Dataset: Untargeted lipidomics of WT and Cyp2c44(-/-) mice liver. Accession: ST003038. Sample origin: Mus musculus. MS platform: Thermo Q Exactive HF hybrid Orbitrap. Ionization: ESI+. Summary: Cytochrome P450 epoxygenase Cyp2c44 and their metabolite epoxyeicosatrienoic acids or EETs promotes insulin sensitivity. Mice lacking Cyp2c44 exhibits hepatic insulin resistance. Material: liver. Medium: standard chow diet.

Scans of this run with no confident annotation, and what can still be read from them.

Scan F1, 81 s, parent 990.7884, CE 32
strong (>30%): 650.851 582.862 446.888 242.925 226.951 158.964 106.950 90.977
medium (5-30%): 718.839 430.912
Reads as salt cluster ion (C11H18O29P2Na12K+). (p = 0.63)

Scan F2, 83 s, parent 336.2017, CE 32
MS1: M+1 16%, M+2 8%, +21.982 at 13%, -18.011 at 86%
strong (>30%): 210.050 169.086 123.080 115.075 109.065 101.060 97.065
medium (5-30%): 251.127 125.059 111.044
Candidate ion formulas, none certain: C15H30NO7+ (90% of fragment height). Assuming C15H30NO7+: assigned ions: 251.127 C14H19O4+, 169.086 C9H13O3+, 125.059 C7H9O2+, 115.075 C6H11O2+, 111.044 C6H7O2+, 109.065 C7H9O+, 101.060 C5H9O2+, 97.065 C6H9O+. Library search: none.

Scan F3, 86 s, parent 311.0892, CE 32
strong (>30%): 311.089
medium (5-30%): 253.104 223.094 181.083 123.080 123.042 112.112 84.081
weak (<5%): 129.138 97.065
Low-mass fragments fit 129.138 C7H17N2+, 112.112 C7H14N+, 84.081 C5H10N+. Commonly read as 84.081 (lysine or pipecolate immonium), though other structures fit. No formula scored well. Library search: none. The spectrum may be mixed.

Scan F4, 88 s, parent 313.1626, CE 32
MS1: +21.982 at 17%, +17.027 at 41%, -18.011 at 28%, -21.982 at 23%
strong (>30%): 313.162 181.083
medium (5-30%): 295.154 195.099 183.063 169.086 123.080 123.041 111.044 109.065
Ion C14H26NaO6+, likely [M+Na]+ of C14H26O6; structure open. A better scan would help confirm this. (p = 0.74).
Peak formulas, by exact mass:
- m/z 313.162 C14H26NaO6+ (precursor)
- m/z 195.099 C9H16NaO3+
- m/z 183.063 C7H12NaO4+
- m/z 181.083 C8H14NaO3+
- m/z 169.086 C9H13O3+
- m/z 123.041 C5H8NaO2+
- m/z 111.044 C6H7O2+
- m/z 109.065 C7H9O+

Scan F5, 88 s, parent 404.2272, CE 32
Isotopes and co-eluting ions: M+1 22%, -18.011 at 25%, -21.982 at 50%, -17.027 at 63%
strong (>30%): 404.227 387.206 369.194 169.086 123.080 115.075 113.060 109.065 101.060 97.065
Ion C19H34NO8+, likely [M+NH4]+ of C19H30O8; structure open. (p = 0.89).
Peak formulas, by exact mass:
- m/z 404.227 C19H34NO8+ (precursor)
- m/z 169.086 C9H13O3+
- m/z 115.075 C6H11O2+
- m/z 113.060 C6H9O2+
- m/z 109.065 C7H9O+
- m/z 101.060 C5H9O2+
- m/z 97.065 C6H9O+

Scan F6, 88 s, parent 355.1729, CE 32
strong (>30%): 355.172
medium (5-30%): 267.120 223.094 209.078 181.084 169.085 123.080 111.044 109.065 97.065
No formula scored well. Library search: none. The spectrum may be mixed.

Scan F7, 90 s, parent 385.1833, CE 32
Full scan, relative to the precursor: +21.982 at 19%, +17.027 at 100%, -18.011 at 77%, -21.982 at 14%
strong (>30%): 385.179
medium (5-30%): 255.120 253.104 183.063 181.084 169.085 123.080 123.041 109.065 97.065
No formula scored well. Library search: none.

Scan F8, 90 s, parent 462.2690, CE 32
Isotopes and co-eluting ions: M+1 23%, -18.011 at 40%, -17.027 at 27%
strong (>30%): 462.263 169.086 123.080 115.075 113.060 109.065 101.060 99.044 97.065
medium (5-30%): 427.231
Mass differences fit H2O + NH3 to 427.231. Candidate ion formulas, none certain: C22H40NO9+ (100% of fragment height). Assuming C22H40NO9+: assigned ions: 427.231 C22H35O8+, 169.086 C9H13O3+, 115.075 C6H11O2+, 113.060 C6H9O2+, 109.065 C7H9O+, 101.060 C5H9O2+, 99.044 C5H7O2+, 97.065 C6H9O+. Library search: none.

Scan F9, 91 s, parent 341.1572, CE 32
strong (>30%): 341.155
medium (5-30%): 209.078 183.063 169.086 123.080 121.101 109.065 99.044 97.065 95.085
Ion C15H26NaO7+, likely [M+Na]+ of C15H26O7; structure open. Another ion of the same compound would help confirm this. (p = 0.83) The spectrum may be mixed.
Peak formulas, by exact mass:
- m/z 341.155 C15H26NaO7+ (precursor)
- m/z 209.078 C9H14NaO4+
- m/z 183.063 C7H12NaO4+
- m/z 169.086 C9H13O3+
- m/z 109.065 C7H9O+
- m/z 99.044 C5H7O2+
- m/z 97.065 C6H9O+
- m/z 95.085 C7H11+

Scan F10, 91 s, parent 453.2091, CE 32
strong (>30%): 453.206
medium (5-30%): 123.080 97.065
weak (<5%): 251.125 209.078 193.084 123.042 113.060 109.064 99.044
No formula scored well. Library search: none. The spectrum may be mixed.

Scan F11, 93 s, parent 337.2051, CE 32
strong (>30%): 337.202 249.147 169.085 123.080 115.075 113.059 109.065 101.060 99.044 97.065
Composition C15H30NO7+; not identified further. The selected precursor is its M+1 isotope peak. (p = 0.95) The spectrum may be mixed.

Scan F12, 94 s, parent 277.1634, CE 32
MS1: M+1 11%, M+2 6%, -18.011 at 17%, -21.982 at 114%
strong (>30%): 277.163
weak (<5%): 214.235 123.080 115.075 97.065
Ion C12H22N4NaO2+, likely [M+Na]+ of C12H22N4O2; structure open. Another ion of the same compound would help confirm this. (p = 0.72).
Peak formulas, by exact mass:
- m/z 277.163 C12H22N4NaO2+ (precursor)
- m/z 115.075 C6H11O2+
- m/z 97.065 C6H9O+

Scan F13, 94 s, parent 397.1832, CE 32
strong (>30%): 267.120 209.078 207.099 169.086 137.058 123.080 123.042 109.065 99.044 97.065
Candidate ion formulas, none certain: C18H30NaO8+ (100% of fragment height). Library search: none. The spectrum may be mixed.

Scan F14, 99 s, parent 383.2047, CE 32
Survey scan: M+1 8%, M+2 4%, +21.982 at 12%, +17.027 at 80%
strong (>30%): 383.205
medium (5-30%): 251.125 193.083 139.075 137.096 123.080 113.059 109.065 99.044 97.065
Ion formula probably C18H32NaO7+. A better scan would help confirm this. (p = 0.72).
Peak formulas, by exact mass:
- m/z 383.205 C18H32NaO7+ (precursor)
- m/z 251.125 C12H20NaO4+
- m/z 193.083 C9H14NaO3+
- m/z 139.075 C8H11O2+
- m/z 137.096 C9H13O+
- m/z 113.059 C6H9O2+
- m/z 109.065 C7H9O+
- m/z 99.044 C5H7O2+
- m/z 97.065 C6H9O+

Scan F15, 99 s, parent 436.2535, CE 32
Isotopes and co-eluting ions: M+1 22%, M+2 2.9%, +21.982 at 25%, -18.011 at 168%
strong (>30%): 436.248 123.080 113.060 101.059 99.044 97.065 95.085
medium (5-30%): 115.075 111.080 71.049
Ion C20H38NO9+, likely [M+NH4]+ of C20H34O9; structure open. (p = 0.86).
Peak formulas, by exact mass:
- m/z 115.075 C6H11O2+
- m/z 113.060 C6H9O2+
- m/z 111.080 C7H11O+
- m/z 101.059 C5H9O2+
- m/z 99.044 C5H7O2+
- m/z 97.065 C6H9O+
- m/z 95.085 C7H11+
- m/z 71.049 C4H7O+

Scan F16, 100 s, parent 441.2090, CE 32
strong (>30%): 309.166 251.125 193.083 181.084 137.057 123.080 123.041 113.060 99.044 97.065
Ion C20H34NaO9+, likely [M+Na]+ of C20H34O9; structure open. Another ion of the same compound would help confirm this. (p = 0.81) The spectrum may be mixed.
Peak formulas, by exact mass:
- m/z 309.166 C15H26NaO5+
- m/z 251.125 C12H20NaO4+
- m/z 193.083 C9H14NaO3+
- m/z 181.084 C8H14NaO3+
- m/z 137.057 C6H10NaO2+
- m/z 123.041 C5H8NaO2+
- m/z 113.060 C6H9O2+
- m/z 99.044 C5H7O2+
- m/z 97.065 C6H9O+

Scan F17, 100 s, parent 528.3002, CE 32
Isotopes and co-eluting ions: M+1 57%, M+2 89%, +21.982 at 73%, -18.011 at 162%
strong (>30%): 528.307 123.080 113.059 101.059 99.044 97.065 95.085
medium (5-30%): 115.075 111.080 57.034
Low-mass fragments fit 95.085 C7H11+, 57.034 C3H5O+. Candidate ion formulas, none certain: C27H46NO7S+ (96% of fragment height). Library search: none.

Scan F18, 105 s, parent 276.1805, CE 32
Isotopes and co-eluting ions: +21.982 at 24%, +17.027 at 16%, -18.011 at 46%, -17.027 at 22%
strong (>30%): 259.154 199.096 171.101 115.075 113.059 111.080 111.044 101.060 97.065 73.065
Ion C13H26NO5+, likely [M+NH4]+ of C13H22O5; structure open. (p = 0.89).
Peak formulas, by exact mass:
- m/z 259.154 C13H23O5+ (NH3 lost)
- m/z 199.096 C10H15O4+ (C3H11NO lost)
- m/z 171.101 C9H15O3+
- m/z 115.075 C6H11O2+
- m/z 113.059 C6H9O2+
- m/z 111.080 C7H11O+
- m/z 111.044 C6H7O2+
- m/z 101.060 C5H9O2+
- m/z 97.065 C6H9O+
- m/z 73.065 C4H9O+

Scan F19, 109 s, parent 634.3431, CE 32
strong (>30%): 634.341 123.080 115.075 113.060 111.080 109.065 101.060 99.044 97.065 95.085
Low-mass fragments fit 95.085 C7H11+. Candidate ion formulas, none certain: C30H52NO13+ (95% of fragment height). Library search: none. The spectrum may be mixed.

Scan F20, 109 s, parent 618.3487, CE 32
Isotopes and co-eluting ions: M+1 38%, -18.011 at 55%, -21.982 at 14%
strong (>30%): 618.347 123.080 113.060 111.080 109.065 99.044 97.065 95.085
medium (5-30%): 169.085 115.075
Low-mass fragments fit 95.085 C7H11+. Candidate ion formulas, none certain: C30H52NO12+ (100% of fragment height). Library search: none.

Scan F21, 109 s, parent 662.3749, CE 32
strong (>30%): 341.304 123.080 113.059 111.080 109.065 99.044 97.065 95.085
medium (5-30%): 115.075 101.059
Ion formula probably C32H56NO13+. (p = 0.51) The spectrum may be mixed.
Peak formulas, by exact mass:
- m/z 341.304 C21H41O3+
- m/z 115.075 C6H11O2+
- m/z 113.059 C6H9O2+
- m/z 111.080 C7H11O+
- m/z 109.065 C7H9O+
- m/z 101.059 C5H9O2+
- m/z 99.044 C5H7O2+
- m/z 97.065 C6H9O+
- m/z 95.085 C7H11+

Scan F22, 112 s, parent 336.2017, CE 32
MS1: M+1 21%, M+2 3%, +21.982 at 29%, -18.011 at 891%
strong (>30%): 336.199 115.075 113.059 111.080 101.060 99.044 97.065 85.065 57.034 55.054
Ion C15H30NO7+, likely [M+NH4]+ of C15H26O7; structure open. (p = 0.79).
Peak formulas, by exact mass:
- m/z 336.199 C15H30NO7+ (precursor)
- m/z 115.075 C6H11O2+
- m/z 113.059 C6H9O2+
- m/z 111.080 C7H11O+
- m/z 101.060 C5H9O2+
- m/z 99.044 C5H7O2+
- m/z 97.065 C6H9O+
- m/z 85.065 C5H9O+
- m/z 57.034 C3H5O+
- m/z 55.054 C4H7+

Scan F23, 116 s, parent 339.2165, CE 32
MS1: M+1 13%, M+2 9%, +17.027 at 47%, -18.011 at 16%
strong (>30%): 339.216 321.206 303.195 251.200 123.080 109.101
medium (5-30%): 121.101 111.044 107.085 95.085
Ion formula probably C19H31O5+. The call may need more than this one scan. (p = 0.74).
Peak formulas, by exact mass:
- m/z 339.216 C19H31O5+ (precursor)
- m/z 321.206 C19H29O4+ (H2O lost)
- m/z 303.195 C19H27O3+ (2 H2O lost)
- m/z 251.200 C16H27O2+ (C3H4O3 lost)
- m/z 111.044 C6H7O2+
- m/z 109.101 C8H13+
- m/z 107.085 C8H11+
- m/z 95.085 C7H11+

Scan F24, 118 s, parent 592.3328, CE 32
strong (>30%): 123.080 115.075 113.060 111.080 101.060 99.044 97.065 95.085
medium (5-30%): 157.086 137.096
Low-mass fragments fit 95.085 C7H11+. Candidate ion formulas, none certain: C28H50NO12+ (100% of fragment height). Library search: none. The spectrum may be mixed.

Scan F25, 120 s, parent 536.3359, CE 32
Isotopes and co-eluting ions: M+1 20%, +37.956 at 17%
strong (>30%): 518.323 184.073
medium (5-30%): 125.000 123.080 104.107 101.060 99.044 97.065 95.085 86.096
A weak lead: LPC 18:2;O, C26H50NO8P, [M+H]+. (p = 0.77).
Peak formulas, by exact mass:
- m/z 518.323 C26H49NO7P+ (H2O lost)
- m/z 184.073 C5H15NO4P+
- m/z 125.000 C2H6O4P+
- m/z 104.107 C5H14NO+
- m/z 101.060 C5H9O2+
- m/z 99.044 C5H7O2+
- m/z 97.065 C6H9O+
- m/z 95.085 C7H11+
- m/z 86.096 C5H12N+

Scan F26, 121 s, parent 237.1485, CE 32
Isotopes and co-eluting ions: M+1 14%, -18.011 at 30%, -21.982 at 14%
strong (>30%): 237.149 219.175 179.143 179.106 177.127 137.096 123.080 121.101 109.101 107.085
Ion C14H21O3+, likely [M+H]+ of C14H20O3; structure open. A better scan would help confirm this. (p = 0.75).
Peak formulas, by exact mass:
- m/z 237.149 C14H21O3+ (precursor)
- m/z 179.143 C12H19O+ (C2H2O2 lost)
- m/z 179.106 C11H15O2+ (C3H6O lost)
- m/z 177.127 C12H17O+ (C2H4O2 lost)
- m/z 137.096 C9H13O+
- m/z 109.101 C8H13+
- m/z 107.085 C8H11+
Structure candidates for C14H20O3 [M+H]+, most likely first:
- CC(=O)C=C(C)C12OOC(C=C1C)CC2(C)C (14%)
- other (86%)

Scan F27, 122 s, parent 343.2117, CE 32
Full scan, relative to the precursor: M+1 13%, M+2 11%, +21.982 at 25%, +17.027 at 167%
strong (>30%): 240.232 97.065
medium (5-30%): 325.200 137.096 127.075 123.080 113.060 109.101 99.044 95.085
Ion formula probably C18H31O6+. (p = 0.77).
Peak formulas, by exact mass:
- m/z 325.200 C18H29O5+ (H2O lost)
- m/z 137.096 C9H13O+
- m/z 127.075 C7H11O2+
- m/z 113.060 C6H9O2+
- m/z 109.101 C8H13+
- m/z 99.044 C5H7O2+
- m/z 97.065 C6H9O+
- m/z 95.085 C7H11+

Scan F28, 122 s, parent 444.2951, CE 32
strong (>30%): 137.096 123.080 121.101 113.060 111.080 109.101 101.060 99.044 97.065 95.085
Ion C23H42NO7+, likely [M+NH4]+ of C23H38O7; structure open. (p = 0.81) The spectrum may be mixed.
Peak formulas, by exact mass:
- m/z 137.096 C9H13O+
- m/z 113.060 C6H9O2+
- m/z 111.080 C7H11O+
- m/z 109.101 C8H13+
- m/z 101.060 C5H9O2+
- m/z 99.044 C5H7O2+
- m/z 97.065 C6H9O+
- m/z 95.085 C7H11+

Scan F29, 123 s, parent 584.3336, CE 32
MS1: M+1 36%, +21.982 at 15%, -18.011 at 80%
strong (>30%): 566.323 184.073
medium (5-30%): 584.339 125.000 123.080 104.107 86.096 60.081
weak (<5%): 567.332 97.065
A weak lead: LPC 22:6;O, C30H50NO8P, [M+H]+. (p = 0.62).
Peak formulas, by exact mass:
- m/z 584.339 C30H51NO8P+ (precursor)
- m/z 566.323 C30H49NO7P+ (H2O lost)
- m/z 184.073 C5H15NO4P+
- m/z 125.000 C2H6O4P+
- m/z 104.107 C5H14NO+
- m/z 97.065 C6H9O+
- m/z 86.096 C5H12N+
- m/z 60.081 C3H10N+

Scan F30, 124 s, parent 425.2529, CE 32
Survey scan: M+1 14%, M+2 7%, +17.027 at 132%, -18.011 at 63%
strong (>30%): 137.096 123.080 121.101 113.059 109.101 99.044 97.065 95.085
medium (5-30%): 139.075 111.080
Candidate ion formulas, none certain: C23H37O7+ (100% of fragment height). Assuming C23H37O7+: fragment formulas: 139.075 C8H11O2+, 137.096 C9H13O+, 113.059 C6H9O2+, 111.080 C7H11O+, 109.101 C8H13+, 99.044 C5H7O2+, 97.065 C6H9O+, 95.085 C7H11+. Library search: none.

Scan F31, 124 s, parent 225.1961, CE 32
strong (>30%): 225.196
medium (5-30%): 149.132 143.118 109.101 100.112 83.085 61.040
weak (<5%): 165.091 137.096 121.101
[M+H]+ of C13H24N2O; best candidate, uncertain: Dicyclohexylurea, O=C(NC1CCCCC1)NC1CCCCC1. (p = 0.67) The spectrum may be mixed.
Peak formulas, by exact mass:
- m/z 225.196 C13H25N2O+ (precursor)
- m/z 149.132 C11H17+ (C2H8N2O lost)
- m/z 143.118 C7H15N2O+ (C6H10 lost)
- m/z 137.096 C9H13O+ (C4H12N2 lost)
- m/z 109.101 C8H13+
- m/z 100.112 C6H14N+
- m/z 83.085 C6H11+
Structure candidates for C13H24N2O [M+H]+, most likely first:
- Dicyclohexylurea, O=C(NC1CCCCC1)NC1CCCCC1 (67%)
- other (33%)

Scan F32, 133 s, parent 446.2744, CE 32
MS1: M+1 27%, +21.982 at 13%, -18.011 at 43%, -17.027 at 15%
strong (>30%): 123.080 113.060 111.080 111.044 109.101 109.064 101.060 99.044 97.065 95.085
Ion C22H40NO8+, likely [M+NH4]+ of C22H36O8; structure open. (p = 0.76).
Peak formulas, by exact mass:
- m/z 113.060 C6H9O2+
- m/z 111.080 C7H11O+
- m/z 111.044 C6H7O2+
- m/z 109.101 C8H13+
- m/z 109.064 C7H9O+
- m/z 101.060 C5H9O2+
- m/z 99.044 C5H7O2+
- m/z 97.065 C6H9O+
- m/z 95.085 C7H11+

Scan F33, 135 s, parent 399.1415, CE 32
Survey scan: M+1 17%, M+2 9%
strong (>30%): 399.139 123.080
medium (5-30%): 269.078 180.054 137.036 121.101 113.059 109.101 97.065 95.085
Ion C17H28KO8+, likely [M+K]+ of C17H28O8; structure open. Another ion of the same compound would help confirm this. (p = 0.81).
Peak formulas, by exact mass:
- m/z 399.139 C17H28KO8+ (precursor)
- m/z 269.078 C11H18KO5+
- m/z 137.036 C6H10KO+
- m/z 113.059 C6H9O2+
- m/z 109.101 C8H13+
- m/z 97.065 C6H9O+
- m/z 95.085 C7H11+

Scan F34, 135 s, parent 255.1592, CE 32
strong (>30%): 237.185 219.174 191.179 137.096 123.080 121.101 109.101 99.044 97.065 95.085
Composition C14H23O4+; not identified further. (p = 0.97) The spectrum may be mixed.
Peak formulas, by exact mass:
- m/z 137.096 C9H13O+
- m/z 109.101 C8H13+
- m/z 99.044 C5H7O2+
- m/z 97.065 C6H9O+
- m/z 95.085 C7H11+
